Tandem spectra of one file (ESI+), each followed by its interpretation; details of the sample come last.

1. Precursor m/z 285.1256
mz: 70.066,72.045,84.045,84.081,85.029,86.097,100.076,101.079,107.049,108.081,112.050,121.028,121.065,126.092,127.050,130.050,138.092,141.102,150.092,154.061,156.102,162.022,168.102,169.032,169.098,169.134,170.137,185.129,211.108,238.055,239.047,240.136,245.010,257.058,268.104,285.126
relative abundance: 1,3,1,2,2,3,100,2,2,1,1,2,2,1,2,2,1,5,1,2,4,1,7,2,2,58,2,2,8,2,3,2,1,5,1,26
Likely formula C13H20N2O3S ([M+H]+, ion C13H21N2O3S+). Estimated probability 0.79. Elutes at 0.8 min.
Possible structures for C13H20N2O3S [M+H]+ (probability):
  0.16 CC(=O)NCCCNCc1ccc(S(C)(=O)=O)cc1 (in silico)
  0.84 other
Peaks:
  285.126: C13H21N2O3S+ (precursor)
  211.108: C10H15N2O3+ (C3H6S lost)
  169.134: C9H17N2O+
  168.102: C9H14NO2+
  141.102: C7H13N2O+
  100.076: C5H10NO+

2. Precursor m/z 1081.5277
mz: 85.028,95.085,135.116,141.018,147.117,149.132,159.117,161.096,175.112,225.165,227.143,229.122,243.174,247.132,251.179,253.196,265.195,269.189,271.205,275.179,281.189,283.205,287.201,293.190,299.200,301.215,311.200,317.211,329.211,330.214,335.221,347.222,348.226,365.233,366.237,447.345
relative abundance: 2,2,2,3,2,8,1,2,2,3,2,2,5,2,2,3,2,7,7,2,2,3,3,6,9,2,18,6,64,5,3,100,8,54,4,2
Best ion formula, uncertain: C54H81O22+. This ion alone may not settle the call. Estimated probability 0.78. Elutes at 3.3 min.
Peaks:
  365.233: C21H33O5+
  347.222: C21H31O4+
  329.211: C21H29O3+
  317.211: C20H29O3+
  311.200: C21H27O2+
  299.200: C20H27O2+
  293.190: C21H25O+
  271.205: C19H27O+
  269.189: C19H25O+
  243.174: C17H23O+
  149.132: C11H17+

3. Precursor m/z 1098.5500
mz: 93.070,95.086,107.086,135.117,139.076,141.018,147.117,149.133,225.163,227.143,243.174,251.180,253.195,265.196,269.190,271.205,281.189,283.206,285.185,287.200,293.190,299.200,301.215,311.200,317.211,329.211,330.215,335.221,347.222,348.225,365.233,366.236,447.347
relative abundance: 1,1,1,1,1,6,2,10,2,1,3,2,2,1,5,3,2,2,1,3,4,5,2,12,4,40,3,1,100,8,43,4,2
Best ion formula, uncertain: C54H84NO22+. This ion alone may not settle the call. Estimated probability 0.86. Elutes at 3.1 min.
Peaks:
  365.233: C21H33O5+
  347.222: C21H31O4+
  329.211: C21H29O3+
  311.200: C21H27O2+
  299.200: C20H27O2+
  269.190: C19H25O+
  149.133: C11H17+
  141.018: C6H5O4+

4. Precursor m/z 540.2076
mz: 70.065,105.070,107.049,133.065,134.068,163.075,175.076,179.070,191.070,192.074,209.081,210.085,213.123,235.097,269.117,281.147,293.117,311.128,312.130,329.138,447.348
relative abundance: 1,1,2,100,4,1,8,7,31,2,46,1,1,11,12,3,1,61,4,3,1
Best ion formula, uncertain: C25H34NO12+. Estimated probability 0.55. Elutes at 2.5 min.
Peaks:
  311.128: C19H19O4+
  269.117: C17H17O3+
  235.097: C13H15O4+
  209.081: C11H13O4+
  191.070: C11H11O3+
  179.070: C10H11O3+
  175.076: C11H11O2+
  133.065: C9H9O+

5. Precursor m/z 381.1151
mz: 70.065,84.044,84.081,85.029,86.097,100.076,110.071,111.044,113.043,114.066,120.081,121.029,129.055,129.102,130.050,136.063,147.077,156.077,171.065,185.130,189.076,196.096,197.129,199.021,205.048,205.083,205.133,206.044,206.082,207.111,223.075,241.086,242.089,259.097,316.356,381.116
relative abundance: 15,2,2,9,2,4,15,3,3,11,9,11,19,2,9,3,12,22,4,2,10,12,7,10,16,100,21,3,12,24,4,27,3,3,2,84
Mass differences fit C6H8O6 to 205.083. Fragments with one fitting formula: 147.077 C5H11N2O3+, 130.050 C5H8NO3+, 120.081 C8H10N+, 85.029 C4H5O2+, 70.065 C4H8N+. Candidate ion formulas, none certain: C14H17N6O7+, score 0.26. Elutes at 0.8 min.

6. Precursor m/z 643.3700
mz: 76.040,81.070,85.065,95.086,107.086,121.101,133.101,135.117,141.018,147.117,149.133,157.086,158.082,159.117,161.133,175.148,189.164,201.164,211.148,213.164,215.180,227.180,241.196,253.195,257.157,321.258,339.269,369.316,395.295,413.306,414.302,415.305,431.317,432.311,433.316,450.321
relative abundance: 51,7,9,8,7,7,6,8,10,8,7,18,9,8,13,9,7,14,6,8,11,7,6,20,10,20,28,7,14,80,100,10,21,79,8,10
Fragments with one fitting formula: 161.133 C12H17+, 159.117 C12H15+, 158.082 C7H12NO3+, 157.086 C8H13O3+, 149.133 C11H17+, 147.117 C11H15+, 135.117 C10H15+, 133.101 C10H13+, 121.101 C9H13+, 107.086 C8H11+, 95.086 C7H11+, 85.065 C5H9O+, 81.070 C6H9+, 76.040 C2H6NO2+. Elutes at 3.9 min.

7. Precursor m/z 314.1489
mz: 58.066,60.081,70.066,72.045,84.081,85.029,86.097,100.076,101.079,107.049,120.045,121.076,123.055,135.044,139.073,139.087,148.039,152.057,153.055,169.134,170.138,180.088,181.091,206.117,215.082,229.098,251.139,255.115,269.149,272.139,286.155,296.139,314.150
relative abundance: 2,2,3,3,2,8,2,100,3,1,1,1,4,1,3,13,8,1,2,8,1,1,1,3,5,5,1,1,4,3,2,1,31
Fragments with one fitting formula: 85.029 C4H5O2+. Candidate ion formulas, none certain: C17H20N3O3+, score 0.47. Elutes at 1.0 min.

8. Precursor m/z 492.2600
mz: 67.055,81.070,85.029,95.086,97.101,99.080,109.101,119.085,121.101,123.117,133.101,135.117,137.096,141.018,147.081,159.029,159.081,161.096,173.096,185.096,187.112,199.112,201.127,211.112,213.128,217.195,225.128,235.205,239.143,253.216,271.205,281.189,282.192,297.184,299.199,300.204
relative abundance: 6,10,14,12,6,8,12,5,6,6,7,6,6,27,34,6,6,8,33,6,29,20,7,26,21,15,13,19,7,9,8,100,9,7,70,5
Best ion formula, uncertain: C26H38NO8+. Estimated probability 0.64. Elutes at 4.2 min.
Possible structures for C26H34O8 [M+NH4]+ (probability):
  0.14 C#CC1(OC2OC(C(=O)O)C(O)C(O)C2O)CCC2C3CCC4=CC(=O)CCC4C3CCC21C
  0.86 other
Peaks:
  297.184: C20H25O2+
  281.189: C20H25O+
  271.205: C19H27O+
  253.216: C16H29O2+
  239.143: C17H19O+
  235.205: C16H27O+
  225.128: C16H17O+
  217.195: C16H25+
  213.128: C15H17O+
  211.112: C15H15O+
  201.127: C14H17O+
  199.112: C14H15O+
  187.112: C13H15O+
  185.096: C13H13O+
  173.096: C12H13O+
  161.096: C11H13O+
  159.081: C11H11O+
  159.029: C6H7O5+
  147.081: C10H11O+
  141.018: C6H5O4+
  137.096: C9H13O+
  135.117: C10H15+
  133.101: C10H13+
  123.117: C9H15+
  121.101: C9H13+
  119.085: C9H11+
  109.101: C8H13+
  99.080: C6H11O+
  97.101: C7H13+
  95.086: C7H11+
  85.029: C4H5O2+
  81.070: C6H9+
  67.055: C5H7+

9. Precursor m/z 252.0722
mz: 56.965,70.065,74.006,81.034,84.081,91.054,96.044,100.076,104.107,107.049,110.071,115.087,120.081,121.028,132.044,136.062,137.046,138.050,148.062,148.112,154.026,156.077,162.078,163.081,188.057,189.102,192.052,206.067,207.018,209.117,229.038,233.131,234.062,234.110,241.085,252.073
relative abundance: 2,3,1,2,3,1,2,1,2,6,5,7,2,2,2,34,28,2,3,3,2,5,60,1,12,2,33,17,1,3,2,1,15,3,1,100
Tentatively 2-(9H-purin-6-ylamino)butanedioic acid, O=C(O)CC(Nc1ncnc2[nH]cnc12)C(=O)O (C9H9N5O4, [M+H]+). Class: Carboxylic acids and derivatives. Estimated probability 0.67. Elutes at 0.7 min.
Possible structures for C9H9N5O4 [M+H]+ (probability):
  0.67 2-(9H-purin-6-ylamino)butanedioic acid, O=C(O)CC(Nc1ncnc2[nH]cnc12)C(=O)O
  0.33 other
Peaks:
  252.073: C9H10N5O4+ (precursor)
  234.062: C9H8N5O3+ (H2O lost)
  206.067: C8H8N5O2+ (CH2O2 lost)
  192.052: C7H6N5O2+ (C2H4O2 lost)
  188.057: C8H6N5O+ (CH2O2 + H2O lost)
  162.078: C7H8N5+ (C2H2O4 lost)
  156.077: C6H10N3O2+ (C3N2O2 lost)
  148.062: C6H6N5+
  137.046: C5H5N4O+
  136.062: C5H6N5+
  110.071: C5H8N3+

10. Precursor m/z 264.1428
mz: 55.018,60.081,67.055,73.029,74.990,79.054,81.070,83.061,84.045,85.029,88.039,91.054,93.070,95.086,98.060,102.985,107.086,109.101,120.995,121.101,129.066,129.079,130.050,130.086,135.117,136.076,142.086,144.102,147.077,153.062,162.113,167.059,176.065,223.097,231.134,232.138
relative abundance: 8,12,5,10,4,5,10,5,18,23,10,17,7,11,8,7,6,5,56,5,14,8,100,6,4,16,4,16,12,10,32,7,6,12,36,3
Fragments with one fitting formula: 130.050 C5H8NO3+, 129.066 C5H9N2O2+, 107.086 C8H11+, 95.086 C7H11+, 93.070 C7H9+, 91.054 C7H7+, 88.039 C3H6NO2+, 85.029 C4H5O2+, 84.045 C4H6NO+, 81.070 C6H9+, 73.029 C3H5O2+, 67.055 C5H7+, 60.081 C3H10N+, 55.018 C3H3O+. Commonly read as 91.054 (benzyl or tropylium), 85.029 (the acylcarnitine marker), 84.045 (glutamate or glutamine fragment), though other structures fit. Elutes at 3.2 min.

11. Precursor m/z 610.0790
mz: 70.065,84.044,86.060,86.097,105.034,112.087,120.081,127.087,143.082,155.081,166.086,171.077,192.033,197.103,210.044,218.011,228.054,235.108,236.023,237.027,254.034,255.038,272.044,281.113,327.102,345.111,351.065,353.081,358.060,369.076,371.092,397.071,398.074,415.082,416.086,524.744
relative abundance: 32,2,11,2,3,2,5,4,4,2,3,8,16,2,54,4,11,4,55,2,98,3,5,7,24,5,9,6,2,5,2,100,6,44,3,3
Fragments with one fitting formula: 86.060 C4H8NO+, 70.065 C4H8N+. Commonly read as 70.065 (proline immonium), though other structures fit. Elutes at 1.5 min.

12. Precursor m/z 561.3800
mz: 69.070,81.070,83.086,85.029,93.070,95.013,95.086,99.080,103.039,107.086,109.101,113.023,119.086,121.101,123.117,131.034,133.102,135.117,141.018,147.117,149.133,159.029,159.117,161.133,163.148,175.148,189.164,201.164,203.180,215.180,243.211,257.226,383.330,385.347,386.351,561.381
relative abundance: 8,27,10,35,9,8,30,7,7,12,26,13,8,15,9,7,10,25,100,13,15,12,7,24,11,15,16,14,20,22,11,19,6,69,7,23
Best ion formula, uncertain: C33H53O7+. Estimated probability 0.65. Elutes at 4.4 min.
Peaks:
  561.381: C33H53O7+ (precursor)
  385.347: C27H45O+
  383.330: C27H43O+
  257.226: C19H29+
  243.211: C18H27+
  215.180: C16H23+
  203.180: C15H23+
  201.164: C15H21+
  189.164: C14H21+
  175.148: C13H19+
  163.148: C12H19+
  161.133: C12H17+
  159.117: C12H15+
  159.029: C6H7O5+
  149.133: C11H17+
  147.117: C11H15+
  141.018: C6H5O4+
  135.117: C10H15+
  133.102: C10H13+
  131.034: C5H7O4+
  123.117: C9H15+
  121.101: C9H13+
  119.086: C9H11+
  113.023: C5H5O3+
  109.101: C8H13+
  107.086: C8H11+
  103.039: C4H7O3+
  99.080: C6H11O+
  95.086: C7H11+
  95.013: C5H3O2+
  93.070: C7H9+
  85.029: C4H5O2+
  83.086: C6H11+
  81.070: C6H9+
  69.070: C5H9+

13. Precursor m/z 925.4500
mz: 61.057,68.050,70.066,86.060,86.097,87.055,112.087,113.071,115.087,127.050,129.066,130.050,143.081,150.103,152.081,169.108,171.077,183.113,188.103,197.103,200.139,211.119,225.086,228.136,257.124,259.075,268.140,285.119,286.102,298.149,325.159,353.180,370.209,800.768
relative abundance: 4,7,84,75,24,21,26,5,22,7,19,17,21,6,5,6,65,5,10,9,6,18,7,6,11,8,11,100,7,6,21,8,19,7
Fragments with one fitting formula: 169.108 C7H13N4O+, 152.081 C7H10N3O+, 143.081 C6H11N2O2+, 130.050 C5H8NO3+, 129.066 C5H9N2O2+, 127.050 C5H7N2O2+, 115.087 C5H11N2O+, 87.055 C3H7N2O+, 86.097 C5H12N+, 86.060 C4H8NO+, 70.066 C4H8N+, 68.050 C4H6N+. Commonly read as 86.097 (leucine or isoleucine immonium), 70.066 (proline immonium), though other structures fit. Elutes at 1.7 min.

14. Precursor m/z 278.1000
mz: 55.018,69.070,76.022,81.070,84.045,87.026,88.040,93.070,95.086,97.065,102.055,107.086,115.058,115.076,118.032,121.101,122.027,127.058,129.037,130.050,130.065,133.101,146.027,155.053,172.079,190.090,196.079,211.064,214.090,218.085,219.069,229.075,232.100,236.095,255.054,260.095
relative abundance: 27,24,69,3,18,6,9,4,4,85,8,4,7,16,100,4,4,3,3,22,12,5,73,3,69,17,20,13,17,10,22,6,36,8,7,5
Fragments with one fitting formula: 130.050 C5H8NO3+, 102.055 C4H8NO2+, 88.040 C3H6NO2+, 84.045 C4H6NO+, 69.070 C5H9+, 55.018 C3H3O+. Commonly read as 84.045 (glutamate or glutamine fragment), though other structures fit. Elutes at 2.5 min.

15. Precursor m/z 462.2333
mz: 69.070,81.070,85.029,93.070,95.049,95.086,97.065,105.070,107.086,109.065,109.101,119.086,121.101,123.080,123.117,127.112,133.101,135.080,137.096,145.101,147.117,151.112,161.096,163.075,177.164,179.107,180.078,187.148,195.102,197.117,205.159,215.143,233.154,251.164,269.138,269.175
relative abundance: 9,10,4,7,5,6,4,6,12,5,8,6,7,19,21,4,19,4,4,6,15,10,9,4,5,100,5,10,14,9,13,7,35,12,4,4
Candidate ion formulas, none certain: C21H36NO10+, score 0.72. If right, neutral C21H32O10, [M+NH4]+. If C21H36NO10+: fragment formulas: 269.175 C15H25O4+, 269.138 C14H21O5+, 251.164 C15H23O3+, 233.154 C15H21O2+, 215.143 C15H19O+, 205.159 C14H21O+, 197.117 C11H17O3+, 195.102 C11H15O3+, 187.148 C14H19+, 179.107 C11H15O2+, 177.164 C13H21+, 163.075 C10H11O2+, 161.096 C11H13O+, 151.112 C10H15O+, 147.117 C11H15+, 145.101 C11H13+, 133.101 C10H13+, 127.112 C8H15O+, 123.117 C9H15+, 123.080 C8H11O+, 121.101 C9H13+, 119.086 C9H11+, 109.101 C8H13+, 109.065 C7H9O+, 107.086 C8H11+, 105.070 C8H9+, 95.086 C7H11+, 95.049 C6H7O+, 93.070 C7H9+, 85.029 C4H5O2+, 81.070 C6H9+, 69.070 C5H9+. Elutes at 3.0 min.

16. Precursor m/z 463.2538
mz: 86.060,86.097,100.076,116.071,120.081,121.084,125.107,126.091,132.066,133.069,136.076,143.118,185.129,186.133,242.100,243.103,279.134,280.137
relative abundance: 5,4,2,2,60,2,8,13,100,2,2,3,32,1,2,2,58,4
Fragments with one fitting formula: 132.066 C5H10NO3+, 125.107 C7H13N2+, 120.081 C8H10N+. Commonly read as 120.081 (phenylalanine immonium), though other structures fit. Elutes at 0.6 min.

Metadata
Organism or sample type: Homo sapiens
Mass spectrometer: Q Exactive
Study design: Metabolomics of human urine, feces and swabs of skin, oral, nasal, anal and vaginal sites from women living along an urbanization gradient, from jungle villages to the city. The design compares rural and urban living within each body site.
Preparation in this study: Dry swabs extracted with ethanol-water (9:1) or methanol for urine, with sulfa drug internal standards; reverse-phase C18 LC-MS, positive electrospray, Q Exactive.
Clinical group: healthy
Extract: methanol
Method: C18 positive ESI, Q Exactive
Material: urine
Data set: Amerindians UrbanizationGradient
